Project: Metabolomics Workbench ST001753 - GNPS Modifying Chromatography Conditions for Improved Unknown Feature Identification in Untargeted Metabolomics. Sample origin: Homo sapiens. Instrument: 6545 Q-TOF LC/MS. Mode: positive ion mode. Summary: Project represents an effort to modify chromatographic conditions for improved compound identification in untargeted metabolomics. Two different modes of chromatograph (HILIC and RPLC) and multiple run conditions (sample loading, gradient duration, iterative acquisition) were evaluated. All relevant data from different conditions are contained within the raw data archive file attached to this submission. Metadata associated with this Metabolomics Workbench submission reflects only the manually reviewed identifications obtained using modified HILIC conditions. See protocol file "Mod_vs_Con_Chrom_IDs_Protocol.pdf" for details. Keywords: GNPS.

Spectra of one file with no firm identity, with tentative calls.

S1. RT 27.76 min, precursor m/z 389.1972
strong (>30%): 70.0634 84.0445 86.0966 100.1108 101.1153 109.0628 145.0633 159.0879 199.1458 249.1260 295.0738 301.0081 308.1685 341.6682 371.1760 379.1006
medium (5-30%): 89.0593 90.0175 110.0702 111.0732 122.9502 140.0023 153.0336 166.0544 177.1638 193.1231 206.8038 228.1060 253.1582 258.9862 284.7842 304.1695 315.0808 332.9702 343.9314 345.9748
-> By mass alone: 100.1108 C6H14N+, 89.0593 C4H9O2+, 86.0966 C5H12N+, 84.0445 C4H6NO+. Formula: undetermined. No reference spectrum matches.

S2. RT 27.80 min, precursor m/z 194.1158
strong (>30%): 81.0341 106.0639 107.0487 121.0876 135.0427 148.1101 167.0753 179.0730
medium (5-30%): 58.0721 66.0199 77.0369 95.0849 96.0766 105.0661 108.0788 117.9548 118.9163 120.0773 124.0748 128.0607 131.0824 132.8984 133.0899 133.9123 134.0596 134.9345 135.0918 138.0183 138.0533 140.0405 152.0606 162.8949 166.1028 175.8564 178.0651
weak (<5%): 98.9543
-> Ion formula probably C11H16NO2+.

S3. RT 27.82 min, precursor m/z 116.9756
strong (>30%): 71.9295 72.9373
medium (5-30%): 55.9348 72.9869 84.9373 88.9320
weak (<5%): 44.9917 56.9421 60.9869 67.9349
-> Reads as inorganic or metal-containing ion.

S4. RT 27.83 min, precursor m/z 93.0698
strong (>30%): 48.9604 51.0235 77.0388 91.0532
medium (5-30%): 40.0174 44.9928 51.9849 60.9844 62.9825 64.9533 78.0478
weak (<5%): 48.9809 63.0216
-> Ion formula probably C7H9+. This spectrum alone may not be enough to confirm it.
Annotated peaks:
77.0388 C6H5+
51.0235 C4H3+

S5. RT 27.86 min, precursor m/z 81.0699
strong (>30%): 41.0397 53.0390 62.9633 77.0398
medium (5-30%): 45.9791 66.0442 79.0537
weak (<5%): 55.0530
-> Ion formula probably C6H9+.
Annotated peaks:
55.0530 C4H7+
53.0390 C4H5+
41.0397 C3H5+

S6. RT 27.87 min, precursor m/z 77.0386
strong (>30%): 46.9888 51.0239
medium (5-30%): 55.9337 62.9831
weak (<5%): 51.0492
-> The ion is C6H5+.
Possible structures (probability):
Phenol, Oc1ccccc1 as [M+H-H2O]+ 31%
Butalene, c1cc2ccc1=2 as [M+H]+ 5%
something else 64%
Annotated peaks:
51.0239 C4H3+

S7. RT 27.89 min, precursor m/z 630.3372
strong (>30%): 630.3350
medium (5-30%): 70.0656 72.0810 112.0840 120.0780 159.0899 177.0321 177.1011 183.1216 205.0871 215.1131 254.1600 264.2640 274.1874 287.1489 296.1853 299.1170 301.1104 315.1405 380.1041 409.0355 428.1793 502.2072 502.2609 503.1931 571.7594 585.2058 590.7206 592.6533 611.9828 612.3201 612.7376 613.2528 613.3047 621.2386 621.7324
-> By mass alone: 72.0810 C4H10N+, 70.0656 C4H8N+. Formula: undetermined. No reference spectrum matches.

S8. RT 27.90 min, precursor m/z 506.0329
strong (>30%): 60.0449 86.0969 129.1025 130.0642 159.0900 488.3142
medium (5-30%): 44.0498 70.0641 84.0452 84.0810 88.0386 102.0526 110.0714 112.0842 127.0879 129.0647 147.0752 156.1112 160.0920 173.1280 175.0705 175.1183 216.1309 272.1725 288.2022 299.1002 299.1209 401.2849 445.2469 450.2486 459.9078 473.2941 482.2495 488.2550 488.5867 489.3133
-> By mass alone: 147.0752 C5H11N2O3+, 88.0386 C3H6NO2+, 86.0969 C5H12N+, 84.0810 C5H10N+, 84.0452 C4H6NO+, 70.0641 C4H8N+, 60.0449 C2H6NO+, 44.0498 C2H6N+. Formula: undetermined. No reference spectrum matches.

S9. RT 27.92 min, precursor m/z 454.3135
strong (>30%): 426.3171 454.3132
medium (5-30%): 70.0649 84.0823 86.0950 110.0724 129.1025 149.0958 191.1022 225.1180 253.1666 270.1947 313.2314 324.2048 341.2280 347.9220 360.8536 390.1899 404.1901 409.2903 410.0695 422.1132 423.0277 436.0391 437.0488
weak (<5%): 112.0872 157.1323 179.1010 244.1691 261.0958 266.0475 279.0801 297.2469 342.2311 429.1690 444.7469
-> Neutral losses: CO to 426.3171, CH3NO to 409.2903. By mass alone: 86.0950 C5H12N+, 70.0649 C4H8N+. Formula: undetermined. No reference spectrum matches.

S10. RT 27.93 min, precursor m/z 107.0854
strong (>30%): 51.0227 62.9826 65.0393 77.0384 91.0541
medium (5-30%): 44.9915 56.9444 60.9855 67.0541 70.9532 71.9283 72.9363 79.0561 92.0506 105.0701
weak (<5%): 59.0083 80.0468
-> The ion is C8H11+. A better scan would help confirm this.
Annotated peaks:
91.0541 C7H7+
77.0384 C6H5+
67.0541 C5H7+
65.0393 C5H5+
51.0227 C4H3+

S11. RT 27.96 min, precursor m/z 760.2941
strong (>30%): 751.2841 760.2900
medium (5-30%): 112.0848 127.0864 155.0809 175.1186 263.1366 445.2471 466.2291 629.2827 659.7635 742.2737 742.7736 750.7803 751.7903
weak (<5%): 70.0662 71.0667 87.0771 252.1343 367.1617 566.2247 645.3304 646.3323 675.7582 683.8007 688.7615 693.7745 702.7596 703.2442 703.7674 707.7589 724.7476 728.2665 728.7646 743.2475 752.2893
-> Neutral losses: CH4O to 728.2665. By mass alone: 70.0662 C4H8N+. Formula: undetermined. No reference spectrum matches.

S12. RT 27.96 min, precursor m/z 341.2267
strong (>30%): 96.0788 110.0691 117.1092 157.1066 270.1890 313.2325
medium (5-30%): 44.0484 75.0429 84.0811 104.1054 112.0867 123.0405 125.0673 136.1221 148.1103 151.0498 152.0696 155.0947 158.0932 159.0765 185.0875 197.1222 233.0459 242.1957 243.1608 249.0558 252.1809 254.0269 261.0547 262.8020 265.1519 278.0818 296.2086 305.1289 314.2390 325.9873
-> Neutral losses: CO to 313.2325. By mass alone: 84.0811 C5H10N+, 75.0429 C3H7O2+, 44.0484 C2H6N+. Formula: undetermined. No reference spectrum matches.

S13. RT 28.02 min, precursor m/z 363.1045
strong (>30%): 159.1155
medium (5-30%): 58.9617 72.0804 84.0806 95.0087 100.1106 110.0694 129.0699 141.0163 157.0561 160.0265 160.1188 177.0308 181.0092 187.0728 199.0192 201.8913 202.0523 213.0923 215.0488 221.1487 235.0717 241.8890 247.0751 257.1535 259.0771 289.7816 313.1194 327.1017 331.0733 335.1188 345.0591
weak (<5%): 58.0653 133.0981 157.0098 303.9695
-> Neutral losses: C6H8O6 to 187.0728. By mass alone: 129.0699 C10H9+, 100.1106 C6H14N+, 84.0806 C5H10N+, 72.0804 C4H10N+. Formula: undetermined. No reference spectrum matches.

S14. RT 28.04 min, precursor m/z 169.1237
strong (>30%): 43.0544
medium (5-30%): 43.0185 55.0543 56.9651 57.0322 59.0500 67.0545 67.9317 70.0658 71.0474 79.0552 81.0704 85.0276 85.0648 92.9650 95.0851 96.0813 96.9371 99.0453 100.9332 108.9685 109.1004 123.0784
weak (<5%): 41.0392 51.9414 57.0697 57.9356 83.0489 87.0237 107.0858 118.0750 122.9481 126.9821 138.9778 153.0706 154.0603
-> By mass alone: 95.0851 C7H11+, 81.0704 C6H9+, 79.0552 C6H7+, 67.0545 C5H7+, 59.0500 C3H7O+, 55.0543 C4H7+, 43.0544 C3H7+, 43.0185 C2H3O+. Formula: undetermined. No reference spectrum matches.

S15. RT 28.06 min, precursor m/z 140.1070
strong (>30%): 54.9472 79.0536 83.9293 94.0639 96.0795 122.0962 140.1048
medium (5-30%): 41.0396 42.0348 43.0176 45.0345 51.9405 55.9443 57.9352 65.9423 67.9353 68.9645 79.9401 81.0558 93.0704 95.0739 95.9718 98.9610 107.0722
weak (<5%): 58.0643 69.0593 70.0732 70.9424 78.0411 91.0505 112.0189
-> Neutral losses: H2O to 122.0962. By mass alone: 122.0962 C8H12N+, 93.0704 C7H9+, 45.0345 C2H5O+, 43.0176 C2H3O+, 42.0348 C2H4N+, 41.0396 C3H5+. Formula: undetermined. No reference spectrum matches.

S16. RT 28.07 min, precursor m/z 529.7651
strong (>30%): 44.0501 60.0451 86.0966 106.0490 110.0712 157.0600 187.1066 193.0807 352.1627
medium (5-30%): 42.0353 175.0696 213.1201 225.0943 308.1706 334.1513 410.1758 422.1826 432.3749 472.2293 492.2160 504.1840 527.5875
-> By mass alone: 106.0490 C3H8NO3+, 86.0966 C5H12N+, 60.0451 C2H6NO+, 44.0501 C2H6N+. Formula: undetermined. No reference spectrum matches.
